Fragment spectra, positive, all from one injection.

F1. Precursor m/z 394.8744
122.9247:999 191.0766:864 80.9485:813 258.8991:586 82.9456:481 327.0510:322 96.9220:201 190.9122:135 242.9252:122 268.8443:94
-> Reads as inorganic or metal-containing ion. Observed at 0.8 min.

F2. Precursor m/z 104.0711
58.0660:999[C3H8N+ (loss of CH2O2)] 104.0710:109[C4H10NO2+ precursor] 60.0816:84[C3H10N+ (loss of CO2)] 86.0323:55 86.0607:23 100.0248:13
-> Best ion formula, uncertain: C4H10NO2+. Possibly formed in the source. Observed at 1.7 min.

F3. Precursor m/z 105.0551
59.0500:999[C3H7O+ (loss of CH2O2)] 87.0447:812[C4H7O2+ (loss of H2O)] 86.9933:455 59.0693:448 68.9829:222 58.0659:169 53.0394:148 79.0549:135 69.0342:130[C4H5O+ (loss of 2 H2O)] 95.0497:96
-> C4H9O3+; most likely C4H8O3 as [M+H]+. No structure assigned. Observed at 2.3 min.
Ranked candidates for C4H8O3 [M+H]+: 11% 4-Hydroxybutyric acid, O=C(O)CCCO; 89% not listed

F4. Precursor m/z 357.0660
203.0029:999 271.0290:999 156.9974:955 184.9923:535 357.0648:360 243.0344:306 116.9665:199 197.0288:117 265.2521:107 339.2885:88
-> Not annotated. Observed at 2.6 min.

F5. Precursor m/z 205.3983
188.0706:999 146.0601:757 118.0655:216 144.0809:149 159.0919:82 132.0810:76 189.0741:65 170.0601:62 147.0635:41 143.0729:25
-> No annotation. Observed at 5.0 min.

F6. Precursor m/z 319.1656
319.1651:999[C17H23N2O4+ precursor] 85.0291:835[C4H5O2+] 130.0653:739[C9H8N+] 176.0708:130[C10H10NO2+] 60.0816:114[C3H10N+] 260.0916:61 144.1017:41[C7H14NO2+] 188.0706:20 57.0344:16 84.0449:12
-> Tentatively C[N+](C)(C)CC(CC(=O)[O-])OC(=O)Cc1c[nH]c2ccccc12 (C17H22N2O4, [M+H]+). Class: Indoles and derivatives. Observed at 5.2 min.
Ranked candidates for C17H22N2O4 [M+H]+: 62% C[N+](C)(C)CC(CC(=O)[O-])OC(=O)Cc1c[nH]c2ccccc12; 38% not listed

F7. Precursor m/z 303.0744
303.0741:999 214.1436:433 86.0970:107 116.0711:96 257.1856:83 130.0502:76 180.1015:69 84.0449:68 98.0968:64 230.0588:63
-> Ion formula C13H16KN2O4+; adduct and structure open. This ion alone may not settle the call. Observed at 5.3 min.

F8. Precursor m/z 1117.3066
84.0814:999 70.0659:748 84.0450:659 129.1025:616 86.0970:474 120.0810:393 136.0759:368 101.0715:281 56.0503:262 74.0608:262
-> By mass alone: 136.0759 C8H10NO+, 129.1025 C6H13N2O+, 120.0810 C8H10N+, 101.0715 C4H9N2O+, 86.0970 C5H12N+, 84.0814 C5H10N+, 84.0450 C4H6NO+, 74.0608 C3H8NO+, 70.0659 C4H8N+. Often a marker: 136.0759 (tyrosine immonium), 120.0810 (phenylalanine immonium), 86.0970 (leucine or isoleucine immonium); isomers are possible. Observed at 6.5 min.

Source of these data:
Sample origin: Homo sapiens
Study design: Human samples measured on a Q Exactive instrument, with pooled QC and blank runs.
This injection: method: Q Exactive
Project: data grenoble-08-06-2020-blabla
Accession: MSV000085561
